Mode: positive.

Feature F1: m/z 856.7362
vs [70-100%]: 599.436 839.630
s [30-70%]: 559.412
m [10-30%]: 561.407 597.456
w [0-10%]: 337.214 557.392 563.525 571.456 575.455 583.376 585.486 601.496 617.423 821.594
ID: Best ion formula, uncertain: C54H98NO6+. Some main peaks are unassigned, so the spectrum may be mixed. Retention 1594 s.

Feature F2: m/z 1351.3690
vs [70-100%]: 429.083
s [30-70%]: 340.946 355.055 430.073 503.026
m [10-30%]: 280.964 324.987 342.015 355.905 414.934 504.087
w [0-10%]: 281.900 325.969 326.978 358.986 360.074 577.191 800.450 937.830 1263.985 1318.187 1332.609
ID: Reads as siloxane background ion. This scan alone may not settle the call. Retention 1589 s.

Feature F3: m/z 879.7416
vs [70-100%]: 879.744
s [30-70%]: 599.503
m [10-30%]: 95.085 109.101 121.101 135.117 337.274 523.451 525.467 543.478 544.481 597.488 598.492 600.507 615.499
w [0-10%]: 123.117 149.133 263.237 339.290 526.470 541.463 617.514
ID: Best ion formula, uncertain: C57H99O6+. Retention 1606 s.
Peak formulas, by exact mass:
  95.085 C7H11+
  109.101 C8H13+
  121.101 C9H13+
  123.117 C9H15+
  135.117 C10H15+
  149.133 C11H17+
  263.237 C18H31O+
  337.274 C21H37O3+
  339.290 C21H39O3+
  523.451 C36H59O2+
  525.467 C36H61O2+
  541.463 C36H61O3+
  543.478 C36H63O3+
  597.488 C39H65O4+
  599.503 C39H67O4+
  615.499 C39H67O5+
  617.514 C39H69O5+
  879.744 C57H99O6+ (precursor)

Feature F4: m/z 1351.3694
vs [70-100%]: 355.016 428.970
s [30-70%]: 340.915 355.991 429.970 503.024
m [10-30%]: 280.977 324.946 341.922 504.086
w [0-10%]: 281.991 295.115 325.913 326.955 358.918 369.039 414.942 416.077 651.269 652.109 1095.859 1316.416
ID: Reads as siloxane background ion. This scan alone may not settle the call. Retention 1579 s.

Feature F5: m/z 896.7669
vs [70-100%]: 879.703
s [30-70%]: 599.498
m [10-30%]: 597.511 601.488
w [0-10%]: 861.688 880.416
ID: The ion is C57H102NO6+. Some main peaks are unassigned, so the spectrum may be mixed. Retention 1610 s.

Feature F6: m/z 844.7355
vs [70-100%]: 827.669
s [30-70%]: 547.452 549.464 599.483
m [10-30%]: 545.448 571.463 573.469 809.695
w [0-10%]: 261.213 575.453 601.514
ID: The ion is C53H98NO6+. This scan alone may not settle the call. Some main peaks are unassigned, so the spectrum may be mixed. Retention 1608 s.

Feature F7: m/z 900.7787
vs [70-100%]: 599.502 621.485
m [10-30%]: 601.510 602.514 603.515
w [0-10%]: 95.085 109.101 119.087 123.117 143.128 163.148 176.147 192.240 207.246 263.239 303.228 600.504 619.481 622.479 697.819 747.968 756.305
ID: Low-mass fragments fit 123.117 C9H15+, 109.101 C8H13+, 95.085 C7H11+. Retention 1606 s.

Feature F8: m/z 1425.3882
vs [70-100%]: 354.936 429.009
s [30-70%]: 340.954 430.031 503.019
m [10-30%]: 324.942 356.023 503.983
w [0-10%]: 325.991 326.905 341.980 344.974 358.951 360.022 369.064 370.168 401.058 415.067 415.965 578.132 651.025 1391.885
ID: Reads as siloxane background ion. This scan alone may not settle the call. Retention 1596 s.

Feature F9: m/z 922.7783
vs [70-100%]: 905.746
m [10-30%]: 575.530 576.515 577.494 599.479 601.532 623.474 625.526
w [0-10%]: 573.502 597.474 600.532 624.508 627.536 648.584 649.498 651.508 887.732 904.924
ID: Best ion formula, uncertain: C59H104NO6+. This scan alone may not settle the call. Retention 1615 s.

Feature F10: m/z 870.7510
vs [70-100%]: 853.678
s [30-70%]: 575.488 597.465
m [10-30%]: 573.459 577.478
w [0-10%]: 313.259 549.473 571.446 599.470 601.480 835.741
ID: Best ion formula, uncertain: C55H100NO6+. Some main peaks are unassigned, so the spectrum may be mixed. Retention 1616 s.

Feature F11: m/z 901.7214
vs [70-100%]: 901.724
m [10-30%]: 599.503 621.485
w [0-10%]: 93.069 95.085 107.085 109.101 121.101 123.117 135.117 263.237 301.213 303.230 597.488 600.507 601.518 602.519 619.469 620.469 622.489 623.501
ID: Best ion formula, uncertain: C57H98NaO6+. Retention 1614 s.
Peak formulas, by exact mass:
  95.085 C7H11+
  109.101 C8H13+
  263.237 C18H31O+
  303.230 C18H32NaO2+
  597.488 C39H65O4+
  599.503 C39H67O4+
  601.518 C39H69O4+
  901.724 C57H98NaO6+ (precursor)

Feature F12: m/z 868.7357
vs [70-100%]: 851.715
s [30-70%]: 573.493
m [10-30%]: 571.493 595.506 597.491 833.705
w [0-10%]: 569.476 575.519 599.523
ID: The ion is C55H98NO6+. This scan alone may not settle the call. Retention 1582 s.
Peak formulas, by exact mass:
  571.493 C34H67O6+
  575.519 C41H67O+
  595.506 C40H67O3+
  851.715 C55H95O6+ loss of NH3

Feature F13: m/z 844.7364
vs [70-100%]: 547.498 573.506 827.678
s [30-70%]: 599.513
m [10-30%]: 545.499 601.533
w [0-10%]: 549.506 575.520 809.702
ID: Best ion formula, uncertain: C53H98NO6+. Retention 1598 s.

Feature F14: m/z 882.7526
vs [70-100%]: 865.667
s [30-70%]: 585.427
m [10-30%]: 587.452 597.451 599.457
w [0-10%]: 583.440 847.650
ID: Best ion formula, uncertain: C56H100NO6+. Some main peaks are unassigned, so the spectrum may be mixed. Retention 1592 s.

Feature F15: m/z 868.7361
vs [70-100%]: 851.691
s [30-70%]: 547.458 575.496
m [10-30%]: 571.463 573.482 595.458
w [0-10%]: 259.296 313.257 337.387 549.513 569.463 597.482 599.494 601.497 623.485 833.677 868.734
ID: The ion is C55H98NO6+. Retention 1591 s.

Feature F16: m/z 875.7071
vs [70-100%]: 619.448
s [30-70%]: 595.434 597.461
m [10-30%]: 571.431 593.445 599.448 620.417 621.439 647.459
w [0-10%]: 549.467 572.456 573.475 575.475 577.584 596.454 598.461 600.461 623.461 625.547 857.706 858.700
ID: The ion is C55H96NaO6+. This scan alone may not settle the call. Retention 1619 s.

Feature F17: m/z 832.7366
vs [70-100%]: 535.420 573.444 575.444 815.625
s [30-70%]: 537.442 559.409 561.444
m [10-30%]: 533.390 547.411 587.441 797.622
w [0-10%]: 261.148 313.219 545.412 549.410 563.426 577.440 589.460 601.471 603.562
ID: Best ion formula, uncertain: C52H98NO6+. Some main peaks are unassigned, so the spectrum may be mixed. Retention 1620 s.

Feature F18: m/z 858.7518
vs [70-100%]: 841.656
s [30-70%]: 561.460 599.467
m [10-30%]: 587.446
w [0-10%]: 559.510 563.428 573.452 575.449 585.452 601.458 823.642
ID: Best ion formula, uncertain: C54H100NO6+. This scan alone may not settle the call. Some main peaks are unassigned, so the spectrum may be mixed. Retention 1617 s.

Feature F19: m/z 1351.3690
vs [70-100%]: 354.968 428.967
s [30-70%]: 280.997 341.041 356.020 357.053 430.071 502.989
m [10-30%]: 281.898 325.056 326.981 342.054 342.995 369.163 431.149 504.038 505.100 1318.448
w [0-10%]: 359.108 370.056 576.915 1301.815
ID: Reads as siloxane background ion. This scan alone may not settle the call. Retention 1589 s.

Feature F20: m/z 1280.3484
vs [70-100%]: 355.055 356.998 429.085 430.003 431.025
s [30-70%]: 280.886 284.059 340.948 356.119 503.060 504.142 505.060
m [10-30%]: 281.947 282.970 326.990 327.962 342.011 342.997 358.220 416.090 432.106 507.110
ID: Reads as siloxane background ion. This scan alone may not settle the call. Retention 1571 s.

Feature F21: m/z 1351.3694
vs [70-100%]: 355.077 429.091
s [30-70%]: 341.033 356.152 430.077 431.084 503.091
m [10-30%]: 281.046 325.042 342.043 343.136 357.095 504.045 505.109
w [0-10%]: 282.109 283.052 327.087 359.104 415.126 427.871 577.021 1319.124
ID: Reads as siloxane background ion. This scan alone may not settle the call. Retention 1579 s.

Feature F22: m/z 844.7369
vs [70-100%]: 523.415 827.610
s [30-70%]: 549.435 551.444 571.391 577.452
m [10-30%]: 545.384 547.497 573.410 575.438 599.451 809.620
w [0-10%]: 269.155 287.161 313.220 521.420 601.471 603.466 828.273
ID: Best ion formula, uncertain: C53H98NO6+. Some main peaks are unassigned, so the spectrum may be mixed. Retention 1619 s.

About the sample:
Source: Homo sapiens
Acquired on: LTQ Velos ETD
Method: LC-MS/MS lipidomics positive mode
Clinical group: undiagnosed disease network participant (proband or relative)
Material: blood plasma
Data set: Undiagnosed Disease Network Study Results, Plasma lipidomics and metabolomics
